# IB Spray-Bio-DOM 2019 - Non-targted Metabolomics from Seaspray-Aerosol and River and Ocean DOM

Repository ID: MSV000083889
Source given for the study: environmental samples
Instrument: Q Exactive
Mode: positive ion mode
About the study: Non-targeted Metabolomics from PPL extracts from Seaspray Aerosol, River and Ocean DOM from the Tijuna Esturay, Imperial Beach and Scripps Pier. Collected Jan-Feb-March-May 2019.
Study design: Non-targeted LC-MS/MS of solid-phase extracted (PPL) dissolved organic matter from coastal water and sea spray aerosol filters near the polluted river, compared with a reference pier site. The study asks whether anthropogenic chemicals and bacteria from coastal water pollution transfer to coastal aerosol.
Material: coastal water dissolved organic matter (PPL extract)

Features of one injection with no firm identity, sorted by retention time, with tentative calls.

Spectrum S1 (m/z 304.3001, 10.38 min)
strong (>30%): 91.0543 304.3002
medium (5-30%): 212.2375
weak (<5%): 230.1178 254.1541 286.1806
Ion C21H38N+, likely [M]+ of C21H38N; structure open. (p = 0.82).
Possible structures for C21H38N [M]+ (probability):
Benzododecinium, CCCCCCCCCCCC[N+](C)(C)Cc1ccccc1 30%
benzyl-dodecan-2-yl-dimethylazanium, CCCCCCCCCCC(C)[N+](C)(C)Cc1ccccc1 5%
not listed 65%
Peak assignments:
91.0543 = C7H7+
212.2375 = C14H30N+ (C7H8 lost)
304.3002 = C21H38N+ precursor

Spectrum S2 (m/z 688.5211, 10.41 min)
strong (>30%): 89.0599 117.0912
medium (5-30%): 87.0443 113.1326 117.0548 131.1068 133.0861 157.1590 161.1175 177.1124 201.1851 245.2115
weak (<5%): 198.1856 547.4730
[M+NH4]+ of C34H70O12; a weak lead is CCCCCCCCCCCCOCCOCCOCCOCCOCCOCCOCCOCCOCCOCCOCCO or something close to it. (p = 0.51).
Possible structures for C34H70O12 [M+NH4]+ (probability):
CCCCCCCCCCCCOCCOCCOCCOCCOCCOCCOCCOCCOCCOCCOCCO 38%
CCCCCCOCCOCCOCCOCCOCCOCCOCCOCCOCCOCCOCCOCCCCCC 8%
CCCCCCCCCOCCOCCOCCOCCOCCOCCOCCOCCOCCOCCOCCOCCC 5%
not listed 49%
Peak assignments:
87.0443 = C4H7O2+
89.0599 = C4H9O2+
113.1326 = C8H17+
117.0548 = C5H9O3+
117.0912 = C6H13O2+
131.1068 = C7H15O2+
157.1590 = C10H21O+
161.1175 = C8H17O3+
177.1124 = C8H17O4+
201.1851 = C12H25O2+
245.2115 = C14H29O3+

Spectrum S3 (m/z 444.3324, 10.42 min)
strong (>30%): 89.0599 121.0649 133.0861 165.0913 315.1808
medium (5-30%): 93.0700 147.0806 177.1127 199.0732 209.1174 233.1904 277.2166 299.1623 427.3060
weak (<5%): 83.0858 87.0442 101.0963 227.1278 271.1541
Likely CC(C)(C)CC(C)(C)c1ccc(OCCOCCOCCOCCOCCO)cc1 (C24H42O6, [M+NH4]+). (p = 0.76).
Possible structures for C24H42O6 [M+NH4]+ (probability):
CC(C)(C)CC(C)(C)c1ccc(OCCOCCOCCOCCOCCO)cc1 76%
not listed 24%
Peak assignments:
93.0700 = C7H9+
121.0649 = C8H9O+
147.0806 = C10H11O+
165.0913 = C10H13O2+
209.1174 = C12H17O3+
227.1278 = C12H19O4+
233.1904 = C16H25O+
315.1808 = C16H27O6+ (C8H19N lost)
427.3060 = C24H43O6+ (NH3 lost)

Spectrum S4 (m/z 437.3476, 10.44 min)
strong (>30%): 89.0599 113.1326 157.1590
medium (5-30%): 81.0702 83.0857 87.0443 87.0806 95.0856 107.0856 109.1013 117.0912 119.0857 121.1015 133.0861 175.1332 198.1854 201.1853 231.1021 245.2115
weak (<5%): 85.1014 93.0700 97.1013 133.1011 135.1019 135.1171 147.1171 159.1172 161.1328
Ion C23H49O7+, likely [M+H]+ of C23H48O7; structure open. Likely class: Organooxygen compounds. (p = 0.99).
Possible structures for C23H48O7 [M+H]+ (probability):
CCCCCCCCOCCOCCOCCOCCOCCOCCOC(C)C 14%
CCCCCCCCOCCOCCOCCOCCOCCOCCOCCC 7%
not listed 79%
Peak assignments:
81.0702 = C6H9+
83.0857 = C6H11+
85.1014 = C6H13+
87.0443 = C4H7O2+
87.0806 = C5H11O+
89.0599 = C4H9O2+
93.0700 = C7H9+
95.0856 = C7H11+
97.1013 = C7H13+
107.0856 = C8H11+
109.1013 = C8H13+
113.1326 = C8H17+
117.0912 = C6H13O2+
119.0857 = C9H11+
121.1015 = C9H13+
135.1019 = C6H15O3+
135.1171 = C10H15+
147.1171 = C11H15+
157.1590 = C10H21O+
159.1172 = C12H15+
161.1328 = C12H17+
175.1332 = C9H19O3+
201.1853 = C12H25O2+
245.2115 = C14H29O3+ (C9H20O4 lost)

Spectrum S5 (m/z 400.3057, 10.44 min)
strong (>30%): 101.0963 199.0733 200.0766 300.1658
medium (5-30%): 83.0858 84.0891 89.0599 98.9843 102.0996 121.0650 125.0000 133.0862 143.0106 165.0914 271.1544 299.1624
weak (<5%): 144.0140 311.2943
Ion C22H42NO5+, likely [M+NH4]+ of C22H38O5; structure open. Much of the strong signal is not assigned to this ion.

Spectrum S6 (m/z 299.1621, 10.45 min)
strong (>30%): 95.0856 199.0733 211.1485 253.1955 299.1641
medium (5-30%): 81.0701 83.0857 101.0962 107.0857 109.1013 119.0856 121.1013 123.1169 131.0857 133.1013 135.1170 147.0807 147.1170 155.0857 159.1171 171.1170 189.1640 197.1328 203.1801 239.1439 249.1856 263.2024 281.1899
Ion formula C12H28O6P+; adduct and structure open. A better scan would help confirm this. (p = 0.97).
Peak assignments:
81.0701 = C6H9+
83.0857 = C6H11+
95.0856 = C7H11+
101.0962 = C6H13O+ (C6H15O5P lost)
107.0857 = C8H11+ (C4H17O6P lost)
109.1013 = C8H13+ (C4H15O6P lost)
119.0856 = C9H11+ (C3H17O6P lost)
121.1013 = C9H13+ (C3H15O6P lost)
123.1169 = C9H15+ (C3H13O6P lost)
131.0857 = C10H11+ (C2H17O6P lost)
135.1170 = C10H15+ (C2H13O6P lost)
147.0807 = C10H11O+ (C2H17O5P lost)
147.1170 = C11H15+ (CH13O6P lost)
155.0857 = C12H11+ (H17O6P lost)
159.1171 = C12H15+ (H13O6P lost)
199.0733 = C6H16O5P+ (C6H12O lost)
299.1641 = C12H28O6P+ precursor

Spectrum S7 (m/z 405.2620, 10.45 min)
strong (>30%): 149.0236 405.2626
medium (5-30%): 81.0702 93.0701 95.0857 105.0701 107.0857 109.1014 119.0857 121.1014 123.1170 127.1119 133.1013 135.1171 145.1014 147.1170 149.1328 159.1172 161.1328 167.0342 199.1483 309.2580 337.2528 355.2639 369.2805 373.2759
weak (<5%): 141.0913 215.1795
[M+Na]+ of C22H38O5; best candidate, uncertain: Triton X-45(n=4), CC(C)(C)CC(C)(C)c1ccc(OCCOCCOCCOCCO)cc1. Likely class: Benzene and substituted derivatives. This ion alone may not settle the call. (p = 0.64).
Peak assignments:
81.0702 = C6H9+
93.0701 = C7H9+
95.0857 = C7H11+
105.0701 = C8H9+
107.0857 = C8H11+
109.1014 = C8H13+
119.0857 = C9H11+
121.1014 = C9H13+
123.1170 = C9H15+
127.1119 = C8H15O+
135.1171 = C10H15+
141.0913 = C8H13O2+
145.1014 = C11H13+
147.1170 = C11H15+
149.0236 = C8H5O3+
149.1328 = C11H17+
159.1172 = C12H15+
161.1328 = C12H17+
167.0342 = C8H7O4+
199.1483 = C15H19+
215.1795 = C16H23+ (C6H15NaO5 lost)
405.2626 = C22H38NaO5+ precursor

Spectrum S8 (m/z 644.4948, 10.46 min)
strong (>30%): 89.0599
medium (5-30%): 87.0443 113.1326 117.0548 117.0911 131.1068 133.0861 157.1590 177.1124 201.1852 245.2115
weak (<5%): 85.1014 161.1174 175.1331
[M+NH4]+ of C32H66O11; a weak lead is CCCCCCCCCCCCOCCOCCOCCOCCOCCOCCOCCOCCOCCOCCO or something close to it. (p = 0.68).
Possible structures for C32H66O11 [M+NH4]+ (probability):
CCCCCCCCCCCCOCCOCCOCCOCCOCCOCCOCCOCCOCCOCCO 68%
not listed 32%
Peak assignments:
87.0443 = C4H7O2+
89.0599 = C4H9O2+
113.1326 = C8H17+
117.0548 = C5H9O3+
117.0911 = C6H13O2+
131.1068 = C7H15O2+
157.1590 = C10H21O+
161.1174 = C8H17O3+
177.1124 = C8H17O4+
201.1852 = C12H25O2+
245.2115 = C14H29O3+

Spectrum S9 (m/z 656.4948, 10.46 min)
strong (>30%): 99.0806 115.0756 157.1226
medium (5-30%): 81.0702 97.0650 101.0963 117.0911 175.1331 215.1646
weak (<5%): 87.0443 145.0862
Ion C33H70NO11+, likely [M+NH4]+ of C33H66O11; structure open. (p = 0.87).
Possible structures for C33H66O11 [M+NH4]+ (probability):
C=CCOCC(C)OCC(C)OCC(C)OCC(C)OCC(C)OCC(C)OCC(C)OCC(C)OCC(C)OCC(C)O (in silico) 15%
C=CCOC(C)COC(C)COC(C)COC(C)COC(C)COC(C)COC(C)COC(C)COC(C)COC(C)CO (in silico) 5%
not listed 80%
Peak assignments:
81.0702 = C6H9+
97.0650 = C6H9O+
99.0806 = C6H11O+
101.0963 = C6H13O+
115.0756 = C6H11O2+
117.0911 = C6H13O2+
145.0862 = C7H13O3+
157.1226 = C9H17O2+
175.1331 = C9H19O3+
215.1646 = C12H23O3+

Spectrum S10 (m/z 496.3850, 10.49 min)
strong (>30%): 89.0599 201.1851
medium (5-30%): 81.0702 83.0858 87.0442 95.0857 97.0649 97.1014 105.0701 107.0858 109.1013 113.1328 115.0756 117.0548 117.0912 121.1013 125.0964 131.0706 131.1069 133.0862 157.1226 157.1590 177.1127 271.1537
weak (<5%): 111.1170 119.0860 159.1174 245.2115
Tentative composition C25H54NO8+. The call may need more than this one scan. (p = 0.65).
Possible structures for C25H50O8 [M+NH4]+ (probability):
CCCCCCCCCCCCOCCOCCOCCOCCOCCOCC(=O)OC 15%
not listed 85%
Peak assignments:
81.0702 = C6H9+
83.0858 = C6H11+
87.0442 = C4H7O2+
89.0599 = C4H9O2+
95.0857 = C7H11+
97.0649 = C6H9O+
97.1014 = C7H13+
105.0701 = C8H9+
107.0858 = C8H11+
109.1013 = C8H13+
111.1170 = C8H15+
113.1328 = C8H17+
115.0756 = C6H11O2+
117.0548 = C5H9O3+
117.0912 = C6H13O2+
119.0860 = C9H11+
121.1013 = C9H13+
125.0964 = C8H13O+
131.0706 = C6H11O3+
131.1069 = C7H15O2+
157.1226 = C9H17O2+
157.1590 = C10H21O+
159.1174 = C12H15+
177.1127 = C8H17O4+
201.1851 = C12H25O2+
245.2115 = C14H29O3+
271.1537 = C14H23O5+

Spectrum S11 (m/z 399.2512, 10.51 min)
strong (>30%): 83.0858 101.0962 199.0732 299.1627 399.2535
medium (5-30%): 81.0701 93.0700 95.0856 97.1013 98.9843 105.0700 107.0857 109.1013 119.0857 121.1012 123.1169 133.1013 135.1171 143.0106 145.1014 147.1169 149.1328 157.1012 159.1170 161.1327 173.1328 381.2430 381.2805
Likely Tri(butoxyethyl)phosphate, CCCCOCCOP(=O)(OCCOCCCC)OCCOCCCC (C18H39O7P, [M+H]+). A better scan would help confirm this. (p = 0.72).
Possible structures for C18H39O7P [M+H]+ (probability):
Tri(butoxyethyl)phosphate, CCCCOCCOP(=O)(OCCOCCCC)OCCOCCCC 72%
tris(6-hydroxyhexyl) phosphate, O=P(OCCCCCCO)(OCCCCCCO)OCCCCCCO 8%
not listed 20%
Peak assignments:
81.0701 = C6H9+
83.0858 = C6H11+
93.0700 = C7H9+
95.0856 = C7H11+
97.1013 = C7H13+
98.9843 = H4O4P+
101.0962 = C6H13O+
105.0700 = C8H9+
107.0857 = C8H11+
109.1013 = C8H13+
119.0857 = C9H11+
121.1012 = C9H13+
123.1169 = C9H15+
135.1171 = C10H15+
143.0106 = C2H8O5P+
145.1014 = C11H13+
147.1169 = C11H15+
149.1328 = C11H17+
157.1012 = C12H13+
159.1170 = C12H15+
161.1327 = C12H17+
173.1328 = C13H17+
199.0732 = C6H16O5P+
299.1627 = C12H28O6P+ (C6H12O lost)
399.2535 = C18H40O7P+ precursor

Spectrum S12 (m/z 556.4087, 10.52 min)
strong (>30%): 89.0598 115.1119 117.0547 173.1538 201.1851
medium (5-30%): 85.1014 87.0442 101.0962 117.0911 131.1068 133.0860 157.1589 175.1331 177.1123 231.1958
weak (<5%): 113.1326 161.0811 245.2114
Fragments with one fitting formula: 173.1538 C10H21O2+, 157.1589 C10H21O+, 131.1068 C7H15O2+, 117.0911 C6H13O2+, 117.0547 C5H9O3+, 115.1119 C7H15O+, 101.0962 C6H13O+, 89.0598 C4H9O2+, 87.0442 C4H7O2+, 85.1014 C6H13+. Tentative formulas, best first: C26H59N3O7P+ (score 0.13, explains 100%).

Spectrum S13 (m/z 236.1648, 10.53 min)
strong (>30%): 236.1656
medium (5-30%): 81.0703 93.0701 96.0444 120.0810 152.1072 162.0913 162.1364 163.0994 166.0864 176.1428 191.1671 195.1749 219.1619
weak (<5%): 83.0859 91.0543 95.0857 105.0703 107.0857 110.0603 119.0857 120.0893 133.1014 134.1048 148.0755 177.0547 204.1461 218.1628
Ion C14H22NO2+, likely [M+H]+ of C14H21NO2; structure open. (p = 0.80).
Possible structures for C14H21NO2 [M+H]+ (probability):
2,6-ditert-butyl-4-nitrosophenol, CC(C)(C)c1cc(N=O)cc(C(C)(C)C)c1O 12%
not listed 88%
Peak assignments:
81.0703 = C6H9+ (C8H13NO2 lost)
83.0859 = C6H11+ (C8H11NO2 lost)
91.0543 = C7H7+ (C7H15NO2 lost)
93.0701 = C7H9+ (C7H13NO2 lost)
95.0857 = C7H11+ (C7H11NO2 lost)
96.0444 = C5H6NO+ (C9H16O lost)
105.0703 = C8H9+ (C6H13NO2 lost)
107.0857 = C8H11+ (C6H11NO2 lost)
110.0603 = C6H8NO+ (C8H14O lost)
119.0857 = C9H11+ (C5H11NO2 lost)
120.0810 = C8H10N+ (C6H12O2 lost)
148.0755 = C9H10NO+ (C5H12O lost)
152.1072 = C9H14NO+ (C5H8O lost)
162.0913 = C10H12NO+ (C4H10O lost)
163.0994 = C10H13NO+•
166.0864 = C9H12NO2+ (C5H10 lost)
176.1428 = C12H18N+ (C2H4O2 lost)
191.1671 = C13H21N+•
219.1619 = C14H21NO+•
236.1656 = C14H22NO2+ precursor

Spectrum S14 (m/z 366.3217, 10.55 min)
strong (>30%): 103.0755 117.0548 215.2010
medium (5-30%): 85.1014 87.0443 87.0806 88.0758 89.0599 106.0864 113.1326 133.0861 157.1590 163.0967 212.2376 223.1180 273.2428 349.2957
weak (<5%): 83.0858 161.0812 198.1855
Tentative composition C19H44NO5+. (p = 0.65).
Peak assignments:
85.1014 = C6H13+
87.0443 = C4H7O2+
87.0806 = C5H11O+
103.0755 = C5H11O2+
113.1326 = C8H17+
117.0548 = C5H9O3+
157.1590 = C10H21O+
163.0967 = C7H15O4+
273.2428 = C16H33O3+ (C3H11NO2 lost)
349.2957 = C19H41O5+ (NH3 lost)

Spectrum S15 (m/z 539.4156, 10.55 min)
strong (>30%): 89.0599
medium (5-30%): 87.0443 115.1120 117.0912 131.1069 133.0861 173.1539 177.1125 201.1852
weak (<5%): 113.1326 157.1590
Tentative composition C28H59O9+. (p = 0.65).
Possible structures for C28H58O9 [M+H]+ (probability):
CCCCOCC(C)OCC(C)OCC(C)OCC(C)OCC(C)OCC(C)OCC(C)OCC(C)O 10%
not listed 90%
Peak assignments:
87.0443 = C4H7O2+
89.0599 = C4H9O2+
115.1120 = C7H15O+
117.0912 = C6H13O2+
131.1069 = C7H15O2+
173.1539 = C10H21O2+
177.1125 = C8H17O4+
201.1852 = C12H25O2+

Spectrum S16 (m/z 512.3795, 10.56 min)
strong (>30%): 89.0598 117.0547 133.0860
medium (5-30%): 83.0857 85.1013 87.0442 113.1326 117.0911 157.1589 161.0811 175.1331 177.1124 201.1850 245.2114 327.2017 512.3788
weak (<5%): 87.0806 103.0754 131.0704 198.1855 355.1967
Likely CCCCCCCCCCOCCOCCOCCOCCOCCOCCOCC(=O)OC or a close isomer (C25H50O9, [M+NH4]+). (p = 0.70).
Possible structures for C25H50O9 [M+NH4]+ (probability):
CCCCCCCCCCOCCOCCOCCOCCOCCOCCOCC(=O)OC 70%
not listed 30%
Peak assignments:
83.0857 = C6H11+
85.1013 = C6H13+
87.0442 = C4H7O2+
87.0806 = C5H11O+
89.0598 = C4H9O2+
113.1326 = C8H17+
117.0547 = C5H9O3+
117.0911 = C6H13O2+
157.1589 = C10H21O+
161.0811 = C7H13O4+
175.1331 = C9H19O3+
177.1124 = C8H17O4+
198.1855 = C12H24NO+
201.1850 = C12H25O2+
245.2114 = C14H29O3+
327.2017 = C14H31O8+ (C11H23NO lost)
512.3788 = C25H54NO9+ precursor

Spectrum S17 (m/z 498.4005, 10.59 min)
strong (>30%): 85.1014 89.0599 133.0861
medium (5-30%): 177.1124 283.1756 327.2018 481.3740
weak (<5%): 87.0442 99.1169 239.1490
[M+NH4]+ of C25H52O8; a weak lead is CCCCCCCCCCCOCCOCCOCCOCCOCCOCCOCCO or something close to it. Likely class: Organooxygen compounds. (p = 0.55).
Possible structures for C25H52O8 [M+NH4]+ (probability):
CCCCCCCCCCCOCCOCCOCCOCCOCCOCCOCCO 55%
not listed 45%
Peak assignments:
85.1014 = C6H13+
89.0599 = C4H9O2+
177.1124 = C8H17O4+
283.1756 = C12H27O7+
327.2018 = C14H31O8+ (C11H25N lost)
481.3740 = C25H53O8+ (NH3 lost)

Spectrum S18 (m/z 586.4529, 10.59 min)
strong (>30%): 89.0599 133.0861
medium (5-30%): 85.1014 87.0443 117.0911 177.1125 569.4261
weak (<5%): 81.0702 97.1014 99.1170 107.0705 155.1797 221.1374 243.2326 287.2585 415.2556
[M+NH4]+ of C29H60O10; a weak lead is CCCCCCCCCCCOCCOCCOCCOCCOCCOCCOCCOCCOCCO or something close to it. Likely class: Organooxygen compounds. (p = 0.69).
Possible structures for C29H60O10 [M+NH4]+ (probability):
CCCCCCCCCCCOCCOCCOCCOCCOCCOCCOCCOCCOCCO 69%
not listed 31%
Peak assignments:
85.1014 = C6H13+
87.0443 = C4H7O2+
89.0599 = C4H9O2+
97.1014 = C7H13+
117.0911 = C6H13O2+
177.1125 = C8H17O4+
243.2326 = C15H31O2+
415.2556 = C18H39O10+ (C11H25N lost)
569.4261 = C29H61O10+ (NH3 lost)

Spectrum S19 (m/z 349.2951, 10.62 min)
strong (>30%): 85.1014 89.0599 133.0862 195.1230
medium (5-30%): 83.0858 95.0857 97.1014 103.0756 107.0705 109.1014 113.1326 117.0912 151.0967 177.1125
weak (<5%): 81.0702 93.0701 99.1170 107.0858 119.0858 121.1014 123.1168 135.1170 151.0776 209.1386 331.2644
[M+H]+ of C19H40O5; a weak lead is 2-[2-[2-(2-undecoxyethoxy)ethoxy]ethoxy]ethanol, CCCCCCCCCCCOCCOCCOCCOCCO or something close to it. (p = 0.54).
Possible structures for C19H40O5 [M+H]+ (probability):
2-[2-[2-(2-undecoxyethoxy)ethoxy]ethoxy]ethanol, CCCCCCCCCCCOCCOCCOCCOCCO 54%
2-[2-[2-[2-(3-methyldecoxy)ethoxy]ethoxy]ethoxy]ethanol, CCCCCCCC(C)CCOCCOCCOCCOCCO 5%
not listed 41%
Peak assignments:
81.0702 = C6H9+
83.0858 = C6H11+
85.1014 = C6H13+
95.0857 = C7H11+
97.1014 = C7H13+
103.0756 = C5H11O2+
107.0705 = C4H11O3+
107.0858 = C8H11+
109.1014 = C8H13+
113.1326 = C8H17+
117.0912 = C6H13O2+
121.1014 = C9H13+
151.0967 = C6H15O4+ (C13H26O lost)
195.1230 = C8H19O5+ (C11H22 lost)
209.1386 = C9H21O5+ (C10H20 lost)
